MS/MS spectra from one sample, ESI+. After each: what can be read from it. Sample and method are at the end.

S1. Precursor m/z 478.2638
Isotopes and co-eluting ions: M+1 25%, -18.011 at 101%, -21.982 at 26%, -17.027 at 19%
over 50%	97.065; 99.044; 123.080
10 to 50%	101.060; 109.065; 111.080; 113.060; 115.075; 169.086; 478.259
Tentative formulas, best first: C22H40NO10+ 0.72. If right, neutral C22H36O10, [M+NH4]+. Under C22H40NO10+: peaks explained: 169.086 C9H13O3+, 115.075 C6H11O2+, 113.060 C6H9O2+, 111.080 C7H11O+, 109.065 C7H9O+, 101.060 C5H9O2+, 99.044 C5H7O2+, 97.065 C6H9O+. Eluted at 1.5 min. Energy setting: 32.

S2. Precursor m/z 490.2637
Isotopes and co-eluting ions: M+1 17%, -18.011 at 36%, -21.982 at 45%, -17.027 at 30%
over 50%	97.065 [C6H9O+]; 99.044 [C5H7O2+]; 123.080; 169.086 [C9H13O3+]
10 to 50%	101.060 [C5H9O2+]; 109.065 [C7H9O+]; 111.080 [C7H11O+]; 113.059 [C6H9O2+]; 115.075 [C6H11O2+]; 139.075 [C8H11O2+]
Ion formula probably C23H40NO10+. Eluted at 1.5 min. Energy setting: 32.

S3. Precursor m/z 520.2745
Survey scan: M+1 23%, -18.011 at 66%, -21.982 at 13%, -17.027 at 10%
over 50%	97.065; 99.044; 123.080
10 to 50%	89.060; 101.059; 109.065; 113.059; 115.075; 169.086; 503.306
Fragments with one fitting formula: 89.060 C4H9O2+. Tentative formulas, best first: C24H42NO11+ 0.43. Eluted at 1.5 min. Energy setting: 32.

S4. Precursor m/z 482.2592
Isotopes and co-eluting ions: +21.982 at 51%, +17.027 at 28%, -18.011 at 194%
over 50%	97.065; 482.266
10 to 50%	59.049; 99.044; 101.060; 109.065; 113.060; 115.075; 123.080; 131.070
Fragments with one fitting formula: 59.049 C3H7O+. Tentative formulas, best first: C21H40NO11+ 0.50. Eluted at 1.5 min. Energy setting: 32.

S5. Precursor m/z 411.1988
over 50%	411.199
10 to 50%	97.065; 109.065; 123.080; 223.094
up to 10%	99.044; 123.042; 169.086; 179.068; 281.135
Unassigned. The spectrum may be mixed. Eluted at 1.5 min. Energy setting: 32.

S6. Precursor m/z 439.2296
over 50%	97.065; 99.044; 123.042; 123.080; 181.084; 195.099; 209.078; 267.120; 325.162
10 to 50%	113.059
Tentative formulas, best first: C21H36NaO8+ 0.21. The spectrum may be mixed. Eluted at 1.6 min. Energy setting: 32.

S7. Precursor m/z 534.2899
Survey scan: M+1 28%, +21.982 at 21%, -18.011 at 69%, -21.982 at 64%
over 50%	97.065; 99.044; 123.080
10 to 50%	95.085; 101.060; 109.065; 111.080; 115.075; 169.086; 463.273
Fragments with one fitting formula: 95.085 C7H11+. Tentative formulas, best first: C25H44NO11+ 0.45. Eluted at 1.6 min. Energy setting: 32.

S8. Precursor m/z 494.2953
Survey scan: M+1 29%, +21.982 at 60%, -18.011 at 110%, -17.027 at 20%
over 50%	97.065 [C6H9O+]; 99.044 [C5H7O2+]; 123.080
10 to 50%	95.086 [C7H11+]; 101.060 [C5H9O2+]; 109.065 [C7H9O+]; 111.080 [C7H11O+]; 113.060 [C6H9O2+]; 115.075 [C6H11O2+]; 169.086 [C9H13O3+]
Ion C23H44NO10+, likely [M+NH4]+ of C23H40O10; structure open. Eluted at 1.6 min. Energy setting: 32.

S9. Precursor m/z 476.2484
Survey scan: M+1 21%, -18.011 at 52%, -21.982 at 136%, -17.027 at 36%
over 50%	89.060 [C4H9O2+]; 97.065 [C6H9O+]; 99.044 [C5H7O2+]; 123.080; 169.086 [C9H13O3+]; 459.283; 476.246 [C22H38NO10+ precursor]
10 to 50%	101.060 [C5H9O2+]; 109.065 [C7H9O+]; 115.075 [C6H11O2+]
Ion formula probably C22H38NO10+. This scan alone may not settle the call. Eluted at 1.6 min. Energy setting: 32.

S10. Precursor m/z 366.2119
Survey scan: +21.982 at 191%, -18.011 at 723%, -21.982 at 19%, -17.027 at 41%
over 50%	97.065 [C6H9O+]; 99.044 [C5H7O2+]; 101.060 [C5H9O2+]; 123.080
10 to 50%	59.049 [C3H7O+]; 95.085 [C7H11+]; 109.065 [C7H9O+]; 113.060 [C6H9O2+]; 115.075 [C6H11O2+]; 169.086 [C9H13O3+]
Ion C16H32NO8+, likely [M+NH4]+ of C16H28O8; structure open. Eluted at 1.6 min. Energy setting: 32.

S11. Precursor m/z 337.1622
over 50%	337.162 [C16H26NaO6+ precursor]
10 to 50%	97.065 [C6H9O+]; 109.065 [C7H9O+]; 123.080; 169.086 [C9H13O3+]
up to 10%	101.060 [C5H9O2+]; 113.059 [C6H9O2+]; 115.075 [C6H11O2+]; 249.146 [C13H22NaO3+ (C3H4O3 lost)]; 319.153 [C16H24NaO5+ (H2O lost)]
Ion formula probably C16H26NaO6+. The spectrum may be mixed. Eluted at 1.6 min. Energy setting: 32.

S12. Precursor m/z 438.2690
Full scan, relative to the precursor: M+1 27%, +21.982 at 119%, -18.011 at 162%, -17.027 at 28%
over 50%	97.065 [C6H9O+]; 99.044 [C5H7O2+]; 123.080
10 to 50%	59.049 [C3H7O+]; 95.085 [C7H11+]; 101.059 [C5H9O2+]; 109.065 [C7H9O+]; 111.080 [C7H11O+]; 113.059 [C6H9O2+]; 115.075 [C6H11O2+]
Ion C20H40NO9+, likely [M+NH4]+ of C20H36O9; structure open. Eluted at 1.6 min. Energy setting: 32.

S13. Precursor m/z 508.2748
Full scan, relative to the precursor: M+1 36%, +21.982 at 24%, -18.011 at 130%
over 50%	97.065 [C6H9O+]; 99.044 [C5H7O2+]; 123.080
10 to 50%	95.085 [C7H11+]; 101.060 [C5H9O2+]; 109.065 [C7H9O+]; 111.080 [C7H11O+]; 113.059 [C6H9O2+]; 115.075 [C6H11O2+]; 508.279 [C23H42NO11+ precursor]
Ion formula probably C23H42NO11+. Eluted at 1.6 min. Energy setting: 32.

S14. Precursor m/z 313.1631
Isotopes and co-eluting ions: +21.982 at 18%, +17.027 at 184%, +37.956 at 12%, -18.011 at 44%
over 50%	313.162 [C14H26NaO6+ precursor]
10 to 50%	97.065 [C6H9O+]; 109.065 [C7H9O+]; 123.080; 169.086 [C9H13O3+]; 181.083 [C8H14NaO3+]; 183.063 [C7H12NaO4+]
up to 10%	111.044 [C6H7O2+]; 113.060 [C6H9O2+]; 295.154
Ion formula probably C14H26NaO6+. Eluted at 1.6 min. Energy setting: 32.

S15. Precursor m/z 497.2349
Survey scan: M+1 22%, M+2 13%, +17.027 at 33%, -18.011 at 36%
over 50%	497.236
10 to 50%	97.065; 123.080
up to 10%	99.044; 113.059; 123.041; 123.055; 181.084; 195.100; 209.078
No confident match or formula. Eluted at 1.6 min. Energy setting: 32.

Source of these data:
Source: Mus musculus
Mass spectrometer: Thermo Q Exactive HF hybrid Orbitrap
Medium: standard chow diet
Material: liver
Project: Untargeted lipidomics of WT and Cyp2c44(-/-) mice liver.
